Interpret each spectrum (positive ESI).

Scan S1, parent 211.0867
115.0542 4 C9H7+
167.0610 11 C11H7N2+
169.0759 62 C11H9N2+
193.0756 53 C13H9N2+
211.0863 100 precursor
What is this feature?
Likely 1-acetyl beta carboline, CC(=O)c1nccc2c1[nH]c1ccccc12 (C13H10N2O, [M+H]+). Observed at 517 s.
Ranked candidates for C13H10N2O [M+H]+: 1-acetyl beta carboline, CC(=O)c1nccc2c1[nH]c1ccccc12 (74%); 1-(3H-benzo[e]benzimidazol-2-yl)ethanone, CC(=O)c1nc2c(ccc3ccccc32)[nH]1 (5%); none of these (21%)

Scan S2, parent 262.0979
86.0964 5
120.0807 9
217.0762 38 C15H9N2+
262.0977 100 precursor
Annotation?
Likely formula C16H11N3O ([M+H]+, ion C16H12N3O+). Observed at 335 s.
Ranked candidates for C16H11N3O [M+H]+: 10H-indolo[3,2-b]quinoline-11-carboxamide, NC(=O)c1c2ccccc2nc2c1[nH]c1ccccc12 (45%); none of these (55%)

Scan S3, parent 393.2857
209.1290 10 C11H17N2O2+
292.2027 16 C18H28O3+•
302.1863 18 C19H26O3+•
376.2595 100 C21H34N3O3+
Identity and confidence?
Tentatively CC(C)(C)C(=O)Nc1cc(NC(=O)C(C)(C)C)cc(NC(=O)C(C)(C)C)c1 (C21H33N3O3, [M+NH4]+). Likely class: Benzene and substituted derivatives. Observed at 629 s.
Ranked candidates for C21H33N3O3 [M+NH4]+: CC(C)(C)C(=O)Nc1cc(NC(=O)C(C)(C)C)cc(NC(=O)C(C)(C)C)c1 (65%); N-[3,5-bis(2-methylbutanoylamino)phenyl]-2-methylbutanamide, CCC(C)C(=O)Nc1cc(NC(=O)C(C)CC)cc(NC(=O)C(C)CC)c1 (5%); none of these (30%)

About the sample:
Organism: Alteromonas
MS platform: impact II
Sample metadata: extract: Lyophilized; medium: agar; strain: Cnat-2-8
Title: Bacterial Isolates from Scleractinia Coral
